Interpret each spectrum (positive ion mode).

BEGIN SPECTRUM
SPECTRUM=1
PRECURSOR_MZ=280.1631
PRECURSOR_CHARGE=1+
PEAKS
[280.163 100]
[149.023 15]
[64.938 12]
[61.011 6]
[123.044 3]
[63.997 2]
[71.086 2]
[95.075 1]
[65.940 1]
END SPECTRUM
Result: Fragments with one fitting formula: 71.086 C5H11+. It comes off at 1.0 min.

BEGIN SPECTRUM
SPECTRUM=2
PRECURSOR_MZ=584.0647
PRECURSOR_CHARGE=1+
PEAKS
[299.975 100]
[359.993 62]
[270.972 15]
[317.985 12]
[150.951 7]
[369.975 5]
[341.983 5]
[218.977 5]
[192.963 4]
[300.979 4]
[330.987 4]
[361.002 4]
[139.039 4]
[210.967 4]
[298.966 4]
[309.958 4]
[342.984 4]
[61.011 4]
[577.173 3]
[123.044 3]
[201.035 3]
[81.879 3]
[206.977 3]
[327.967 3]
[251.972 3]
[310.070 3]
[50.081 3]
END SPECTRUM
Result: Likely inorganic or metal-containing ion. It comes off at 1.1 min.

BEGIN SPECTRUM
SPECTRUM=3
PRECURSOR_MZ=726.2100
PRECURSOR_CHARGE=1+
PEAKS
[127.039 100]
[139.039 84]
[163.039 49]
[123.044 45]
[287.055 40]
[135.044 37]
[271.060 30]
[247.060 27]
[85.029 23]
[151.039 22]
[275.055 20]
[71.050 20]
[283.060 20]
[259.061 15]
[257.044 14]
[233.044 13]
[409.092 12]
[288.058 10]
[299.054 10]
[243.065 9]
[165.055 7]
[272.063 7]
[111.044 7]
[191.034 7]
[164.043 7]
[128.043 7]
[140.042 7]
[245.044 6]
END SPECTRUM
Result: C36H37O16+; most likely C36H36O16 as [M+H]+. No structure assigned. Class: Flavonoids. The selected precursor is its M+1 isotope peak. It comes off at 1.2 min.

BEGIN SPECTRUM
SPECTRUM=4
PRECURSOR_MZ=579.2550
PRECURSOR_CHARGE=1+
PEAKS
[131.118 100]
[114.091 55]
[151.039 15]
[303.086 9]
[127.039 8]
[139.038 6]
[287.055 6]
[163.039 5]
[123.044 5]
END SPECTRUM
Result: Fragments with one fitting formula: 131.118 C6H15N2O+, 127.039 C6H7O3+, 114.091 C6H12NO+. It comes off at 1.3 min.

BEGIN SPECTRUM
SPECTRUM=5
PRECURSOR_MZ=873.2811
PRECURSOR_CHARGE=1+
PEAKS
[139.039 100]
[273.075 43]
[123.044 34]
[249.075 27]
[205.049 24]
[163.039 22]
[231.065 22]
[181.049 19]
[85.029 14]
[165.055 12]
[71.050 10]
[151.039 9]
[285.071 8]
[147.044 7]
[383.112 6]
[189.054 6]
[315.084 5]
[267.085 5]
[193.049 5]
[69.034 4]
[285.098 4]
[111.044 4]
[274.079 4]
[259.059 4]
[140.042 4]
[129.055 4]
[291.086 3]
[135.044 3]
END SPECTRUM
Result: Fragments with one fitting formula: 139.039 C7H7O3+, 123.044 C7H7O2+, 85.029 C4H5O2+, 71.050 C4H7O+. It comes off at 1.3 min.

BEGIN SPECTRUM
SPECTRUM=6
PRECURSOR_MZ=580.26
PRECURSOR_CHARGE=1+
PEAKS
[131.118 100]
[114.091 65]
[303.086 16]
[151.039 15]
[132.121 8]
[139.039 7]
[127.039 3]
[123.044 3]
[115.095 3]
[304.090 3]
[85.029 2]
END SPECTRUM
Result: Fragments with one fitting formula: 131.118 C6H15N2O+, 114.091 C6H12NO+. It comes off at 1.3 min.

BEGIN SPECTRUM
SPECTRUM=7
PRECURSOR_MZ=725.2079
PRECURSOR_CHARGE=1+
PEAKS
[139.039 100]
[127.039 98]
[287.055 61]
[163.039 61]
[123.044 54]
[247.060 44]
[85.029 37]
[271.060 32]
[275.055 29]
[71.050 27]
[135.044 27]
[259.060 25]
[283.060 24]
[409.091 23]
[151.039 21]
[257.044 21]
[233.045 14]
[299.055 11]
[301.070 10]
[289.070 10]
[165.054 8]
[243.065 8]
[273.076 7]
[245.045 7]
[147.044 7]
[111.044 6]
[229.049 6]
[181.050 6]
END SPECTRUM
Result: Fragments with one fitting formula: 139.039 C7H7O3+, 127.039 C6H7O3+, 123.044 C7H7O2+, 111.044 C6H7O2+, 85.029 C4H5O2+, 71.050 C4H7O+. It comes off at 1.3 min.

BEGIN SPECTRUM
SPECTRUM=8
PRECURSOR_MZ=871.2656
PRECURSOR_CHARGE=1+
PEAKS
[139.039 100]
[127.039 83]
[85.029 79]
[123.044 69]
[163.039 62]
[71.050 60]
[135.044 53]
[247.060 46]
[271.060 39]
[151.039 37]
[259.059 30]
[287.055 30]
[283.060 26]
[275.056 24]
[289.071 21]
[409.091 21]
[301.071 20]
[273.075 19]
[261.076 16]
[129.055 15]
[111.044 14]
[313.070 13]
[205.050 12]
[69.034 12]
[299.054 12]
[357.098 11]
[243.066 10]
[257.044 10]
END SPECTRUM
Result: Fragments with one fitting formula: 139.039 C7H7O3+, 129.055 C6H9O3+, 127.039 C6H7O3+, 123.044 C7H7O2+, 111.044 C6H7O2+, 85.029 C4H5O2+, 71.050 C4H7O+, 69.034 C4H5O+. It comes off at 1.3 min.

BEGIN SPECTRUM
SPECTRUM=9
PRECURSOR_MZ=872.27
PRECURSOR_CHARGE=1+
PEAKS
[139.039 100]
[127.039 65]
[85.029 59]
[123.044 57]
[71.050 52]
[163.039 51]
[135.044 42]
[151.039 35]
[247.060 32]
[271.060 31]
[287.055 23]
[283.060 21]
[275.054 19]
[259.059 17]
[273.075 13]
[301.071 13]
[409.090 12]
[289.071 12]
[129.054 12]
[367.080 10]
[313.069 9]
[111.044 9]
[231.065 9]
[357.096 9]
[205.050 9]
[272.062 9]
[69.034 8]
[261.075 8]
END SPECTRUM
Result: The ion is C42H47O20+. Class: Flavonoids. The selected precursor is its M+1 isotope peak. It comes off at 1.3 min.

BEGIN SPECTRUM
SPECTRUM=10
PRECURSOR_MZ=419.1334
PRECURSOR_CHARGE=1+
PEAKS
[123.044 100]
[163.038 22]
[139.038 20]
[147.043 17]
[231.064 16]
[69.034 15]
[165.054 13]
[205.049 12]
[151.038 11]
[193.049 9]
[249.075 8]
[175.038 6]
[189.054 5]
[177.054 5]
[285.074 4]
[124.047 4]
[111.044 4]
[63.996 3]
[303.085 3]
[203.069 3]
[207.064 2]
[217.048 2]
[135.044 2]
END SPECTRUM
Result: Fragments with one fitting formula: 123.044 C7H7O2+, 69.034 C4H5O+. It comes off at 1.4 min.

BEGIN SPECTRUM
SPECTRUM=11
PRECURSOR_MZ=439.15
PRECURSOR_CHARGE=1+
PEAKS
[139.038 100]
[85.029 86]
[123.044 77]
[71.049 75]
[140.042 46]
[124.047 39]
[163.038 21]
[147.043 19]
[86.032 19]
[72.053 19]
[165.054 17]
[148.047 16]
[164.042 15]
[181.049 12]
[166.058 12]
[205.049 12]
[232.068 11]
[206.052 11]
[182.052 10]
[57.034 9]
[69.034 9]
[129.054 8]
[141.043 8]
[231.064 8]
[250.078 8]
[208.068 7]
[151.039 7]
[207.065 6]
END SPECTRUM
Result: Fragments with one fitting formula: 123.044 C7H7O2+, 85.029 C4H5O2+, 71.049 C4H7O+, 69.034 C4H5O+, 57.034 C3H5O+. It comes off at 1.4 min.

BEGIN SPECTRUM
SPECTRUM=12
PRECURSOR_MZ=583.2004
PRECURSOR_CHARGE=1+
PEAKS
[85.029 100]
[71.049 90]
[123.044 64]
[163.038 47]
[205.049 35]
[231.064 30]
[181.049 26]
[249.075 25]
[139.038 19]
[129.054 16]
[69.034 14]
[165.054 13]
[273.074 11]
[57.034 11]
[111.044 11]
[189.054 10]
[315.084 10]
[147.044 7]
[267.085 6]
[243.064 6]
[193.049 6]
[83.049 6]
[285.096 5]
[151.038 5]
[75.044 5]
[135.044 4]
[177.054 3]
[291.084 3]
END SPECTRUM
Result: Fragments with one fitting formula: 123.044 C7H7O2+, 111.044 C6H7O2+, 85.029 C4H5O2+, 83.049 C5H7O+, 71.049 C4H7O+, 69.034 C4H5O+, 57.034 C3H5O+. It comes off at 1.4 min.

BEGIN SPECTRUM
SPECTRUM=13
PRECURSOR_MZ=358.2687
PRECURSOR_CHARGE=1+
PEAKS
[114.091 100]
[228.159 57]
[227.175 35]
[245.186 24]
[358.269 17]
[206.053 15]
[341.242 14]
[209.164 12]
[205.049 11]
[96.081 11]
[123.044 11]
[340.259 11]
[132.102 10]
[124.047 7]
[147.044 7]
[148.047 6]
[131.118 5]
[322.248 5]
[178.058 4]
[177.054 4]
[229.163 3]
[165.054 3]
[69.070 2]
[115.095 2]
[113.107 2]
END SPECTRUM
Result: Fragments with one fitting formula: 132.102 C6H14NO2+, 131.118 C6H15N2O+, 123.044 C7H7O2+, 114.091 C6H12NO+, 96.081 C6H10N+. It comes off at 1.4 min.

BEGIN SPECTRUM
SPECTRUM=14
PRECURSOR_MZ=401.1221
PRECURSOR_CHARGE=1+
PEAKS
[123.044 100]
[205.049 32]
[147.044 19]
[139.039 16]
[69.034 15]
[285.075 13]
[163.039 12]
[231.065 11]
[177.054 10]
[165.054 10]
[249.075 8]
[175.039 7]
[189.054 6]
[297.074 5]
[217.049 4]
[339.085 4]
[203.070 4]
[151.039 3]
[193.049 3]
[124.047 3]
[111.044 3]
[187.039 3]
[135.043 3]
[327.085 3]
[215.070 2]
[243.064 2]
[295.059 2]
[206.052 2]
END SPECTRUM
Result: Fragments with one fitting formula: 123.044 C7H7O2+, 69.034 C4H5O+. It comes off at 1.4 min.

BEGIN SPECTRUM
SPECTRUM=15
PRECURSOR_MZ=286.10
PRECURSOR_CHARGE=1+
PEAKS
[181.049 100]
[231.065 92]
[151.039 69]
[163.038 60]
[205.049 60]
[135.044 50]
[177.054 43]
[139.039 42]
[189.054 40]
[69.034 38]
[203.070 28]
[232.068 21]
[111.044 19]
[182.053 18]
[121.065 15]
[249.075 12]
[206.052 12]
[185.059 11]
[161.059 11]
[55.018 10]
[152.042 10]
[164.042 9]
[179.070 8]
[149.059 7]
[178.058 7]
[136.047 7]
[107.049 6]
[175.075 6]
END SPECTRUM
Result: Best ion formula, uncertain: C13H17O7+. The selected precursor is its M+1 isotope peak. It comes off at 1.4 min.

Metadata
Source: Euphorbiaceae
Mass spectrometer: Q-Exactive Plus
Preparation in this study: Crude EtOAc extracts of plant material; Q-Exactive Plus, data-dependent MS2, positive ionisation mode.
Sample metadata: extract: ethyl acetate; material: plant crude extract; method: Q-Exactive Plus, ddMS2, positive mode; setting: New Caledonia
Dataset: New Caledonian Euphorbiaceae part1
Tags: euphorbiaceae, new-caledonia
MassIVE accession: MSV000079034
